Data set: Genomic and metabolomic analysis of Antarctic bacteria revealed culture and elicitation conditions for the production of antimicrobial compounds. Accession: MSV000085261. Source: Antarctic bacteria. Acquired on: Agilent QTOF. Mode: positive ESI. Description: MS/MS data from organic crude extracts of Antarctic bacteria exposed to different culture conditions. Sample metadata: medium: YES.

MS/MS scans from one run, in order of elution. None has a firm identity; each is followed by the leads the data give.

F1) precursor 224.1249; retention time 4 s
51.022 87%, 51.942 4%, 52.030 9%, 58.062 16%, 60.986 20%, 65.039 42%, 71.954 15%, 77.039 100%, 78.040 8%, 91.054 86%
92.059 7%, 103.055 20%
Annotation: Best ion formula, uncertain: C12H18NO3+. This scan alone may not settle the call.
Peaks:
103.055: C8H7+
91.054: C7H7+
77.039: C6H5+
65.039: C5H5+
51.022: C4H3+

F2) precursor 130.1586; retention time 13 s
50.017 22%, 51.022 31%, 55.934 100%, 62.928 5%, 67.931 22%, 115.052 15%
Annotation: Best ion formula, uncertain: C8H20N+. This scan alone may not settle the call. Some main peaks are unassigned, so the spectrum may be mixed.

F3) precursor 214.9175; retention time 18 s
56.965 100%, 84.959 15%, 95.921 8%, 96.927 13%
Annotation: Reads as inorganic or metal-containing ion.

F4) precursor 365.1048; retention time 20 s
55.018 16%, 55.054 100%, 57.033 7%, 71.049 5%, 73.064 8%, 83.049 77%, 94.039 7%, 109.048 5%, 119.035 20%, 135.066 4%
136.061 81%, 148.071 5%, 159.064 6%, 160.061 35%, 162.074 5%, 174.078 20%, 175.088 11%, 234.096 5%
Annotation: Low-mass fragments fit 57.033 C3H5O+, 55.054 C4H7+, 55.018 C3H3O+.

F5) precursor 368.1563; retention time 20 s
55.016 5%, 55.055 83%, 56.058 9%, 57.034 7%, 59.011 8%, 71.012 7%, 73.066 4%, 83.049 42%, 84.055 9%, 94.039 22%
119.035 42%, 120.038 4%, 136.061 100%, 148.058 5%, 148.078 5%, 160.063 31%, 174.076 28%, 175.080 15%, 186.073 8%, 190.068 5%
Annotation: Best ion formula, uncertain: C15H22N5O6+.
Peaks:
94.039: C4H4N3+
84.055: C3H6N3+
83.049: C5H7O+
73.066: C4H9O+
71.012: C3H3O2+
57.034: C3H5O+
55.055: C4H7+

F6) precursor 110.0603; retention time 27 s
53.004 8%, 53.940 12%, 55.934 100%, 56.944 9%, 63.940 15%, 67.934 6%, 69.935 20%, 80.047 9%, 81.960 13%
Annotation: Best ion formula, uncertain: C6H8NO+. Some main peaks are unassigned, so the spectrum may be mixed.

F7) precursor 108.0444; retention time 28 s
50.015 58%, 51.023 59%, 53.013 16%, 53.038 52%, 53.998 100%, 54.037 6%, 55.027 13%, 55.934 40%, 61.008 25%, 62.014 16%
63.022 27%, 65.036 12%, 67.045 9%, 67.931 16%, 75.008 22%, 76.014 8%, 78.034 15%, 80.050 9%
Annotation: Ion C6H6NO+, likely [M+H]+ of C6H5NO; structure open.
Peaks:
80.050: C5H6N+ (CO lost)
78.034: C5H4N+ (CH2O lost)
63.022: C5H3+ (CH3NO lost)
53.998: C2NO+ (C4H6 lost)
53.038: C4H5+ (C2HNO lost)
51.023: C4H3+ (C2H3NO lost)

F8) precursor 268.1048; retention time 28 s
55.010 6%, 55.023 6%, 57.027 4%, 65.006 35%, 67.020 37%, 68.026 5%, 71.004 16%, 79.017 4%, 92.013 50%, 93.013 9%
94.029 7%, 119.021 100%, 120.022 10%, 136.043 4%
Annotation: [M+H]+ of C10H13N5O4, probably Adenosine, Nc1ncnc2c1ncn2C1OC(CO)C(O)C1O. Class: Purine nucleosides. This scan alone may not settle the call.
Peaks:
94.029: C5H4NO+
79.017: C5H3O+
Candidates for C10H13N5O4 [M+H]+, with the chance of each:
Adenosine, Nc1ncnc2c1ncn2C1OC(CO)C(O)C1O 74%
none of these 26%

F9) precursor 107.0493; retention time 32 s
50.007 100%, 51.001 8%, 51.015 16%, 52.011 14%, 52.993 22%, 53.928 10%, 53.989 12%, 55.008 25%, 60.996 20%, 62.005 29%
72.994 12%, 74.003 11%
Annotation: Best ion formula, uncertain: C7H7O+. This scan alone may not settle the call. Some main peaks are unassigned, so the spectrum may be mixed.

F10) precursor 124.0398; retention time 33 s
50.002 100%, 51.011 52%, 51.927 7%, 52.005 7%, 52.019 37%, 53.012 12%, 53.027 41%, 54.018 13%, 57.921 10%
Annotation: Ion C6H6NO2+, likely [M+H]+ of C6H5NO2; structure open. This scan alone may not settle the call.
Peaks:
52.019: C3H2N+ (C3H4O2 lost)
50.002: C3N+ (C3H6O2 lost)
Candidates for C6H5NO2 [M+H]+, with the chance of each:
Picolinic acid, O=C(O)c1ccccn1 34%
nicotinic acid, O=C(O)c1cccnc1 10%
Nitrobenzene, O=[N+]([O-])c1ccccc1 3%
none of these 53%

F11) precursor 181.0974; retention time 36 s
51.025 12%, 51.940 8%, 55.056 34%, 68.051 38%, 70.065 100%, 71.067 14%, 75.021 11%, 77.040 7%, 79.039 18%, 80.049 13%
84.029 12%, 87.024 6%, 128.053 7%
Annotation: Best ion formula, uncertain: C9H13N2O2+.
Peaks:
80.049: C5H6N+
70.065: C4H8N+
55.056: C4H7+

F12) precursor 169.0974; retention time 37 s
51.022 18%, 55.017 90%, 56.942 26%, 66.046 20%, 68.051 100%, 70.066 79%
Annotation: Best ion formula, uncertain: C8H13N2O2+.
Peaks:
70.066: C4H8N+ (C4H5NO2 lost)
55.017: C3H3O+
51.022: C4H3+

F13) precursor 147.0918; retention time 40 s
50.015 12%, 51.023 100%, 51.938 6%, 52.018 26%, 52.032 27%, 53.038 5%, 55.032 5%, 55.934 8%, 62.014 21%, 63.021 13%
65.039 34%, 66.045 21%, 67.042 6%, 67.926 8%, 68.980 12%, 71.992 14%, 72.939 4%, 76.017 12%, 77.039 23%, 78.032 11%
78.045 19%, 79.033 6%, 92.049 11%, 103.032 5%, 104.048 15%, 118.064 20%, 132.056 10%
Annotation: Ion C9H11N2+, likely [M+H]+ of C9H10N2; structure open.
Peaks:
118.064: C8H8N+ (CH3N lost)
104.048: C7H6N+ (C2H5N lost)
92.049: C6H6N+ (C3H5N lost)
78.032: C5H4N+ (C4H7N lost)
77.039: C6H5+ (C3H6N2 lost)
65.039: C5H5+ (C4H6N2 lost)
63.021: C5H3+ (C4H8N2 lost)
53.038: C4H5+ (C5H6N2 lost)
52.018: C3H2N+ (C6H9N lost)
51.023: C4H3+ (C5H8N2 lost)
Candidates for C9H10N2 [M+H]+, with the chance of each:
Dimethylbenzimidazole, Cc1cc2nc[nH]c2cc1C 44%
1,3-Dimethylpyrrolo[1,2-a]pyrazine, Cc1cn2cccc2c(C)n1 7%
none of these 49%

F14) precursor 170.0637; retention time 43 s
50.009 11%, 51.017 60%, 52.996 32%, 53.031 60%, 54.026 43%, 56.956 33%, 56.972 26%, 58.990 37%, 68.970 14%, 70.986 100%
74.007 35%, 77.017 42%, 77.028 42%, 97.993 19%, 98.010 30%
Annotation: Best ion formula, uncertain: C8H12NOS+. This scan alone may not settle the call. Some main peaks are unassigned, so the spectrum may be mixed.

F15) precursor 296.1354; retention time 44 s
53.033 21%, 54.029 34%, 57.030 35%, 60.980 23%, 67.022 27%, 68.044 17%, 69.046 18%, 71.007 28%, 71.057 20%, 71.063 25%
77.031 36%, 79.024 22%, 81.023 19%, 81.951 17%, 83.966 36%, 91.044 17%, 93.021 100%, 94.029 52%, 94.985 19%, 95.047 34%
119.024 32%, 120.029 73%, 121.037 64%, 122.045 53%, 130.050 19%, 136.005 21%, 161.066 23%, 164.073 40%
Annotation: Composition C12H18N5O4+; not identified further. This scan alone may not settle the call.

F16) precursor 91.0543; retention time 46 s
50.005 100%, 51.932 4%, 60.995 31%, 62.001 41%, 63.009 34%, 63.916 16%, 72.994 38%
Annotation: Best ion formula, uncertain: C7H7+. This scan alone may not settle the call. Some main peaks are unassigned, so the spectrum may be mixed.

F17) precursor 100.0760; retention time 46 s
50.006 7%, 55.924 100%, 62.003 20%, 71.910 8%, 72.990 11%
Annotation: Best ion formula, uncertain: C5H10NO+. This scan alone may not settle the call. Some main peaks are unassigned, so the spectrum may be mixed.

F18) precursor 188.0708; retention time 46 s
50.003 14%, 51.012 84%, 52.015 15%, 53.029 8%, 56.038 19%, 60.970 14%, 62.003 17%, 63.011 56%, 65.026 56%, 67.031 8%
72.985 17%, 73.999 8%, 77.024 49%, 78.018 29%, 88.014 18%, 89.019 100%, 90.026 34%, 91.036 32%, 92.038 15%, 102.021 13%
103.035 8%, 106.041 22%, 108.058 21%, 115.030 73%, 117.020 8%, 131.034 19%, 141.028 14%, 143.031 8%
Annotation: Composition C11H10NO2+; not identified further. This scan alone may not settle the call. Some main peaks are unassigned, so the spectrum may be mixed.

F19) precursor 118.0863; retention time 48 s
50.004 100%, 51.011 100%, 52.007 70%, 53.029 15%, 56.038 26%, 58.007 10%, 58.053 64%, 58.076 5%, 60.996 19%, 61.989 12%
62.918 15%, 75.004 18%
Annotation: Best ion formula, uncertain: C5H12NO2+. This scan alone may not settle the call. Some main peaks are unassigned, so the spectrum may be mixed.
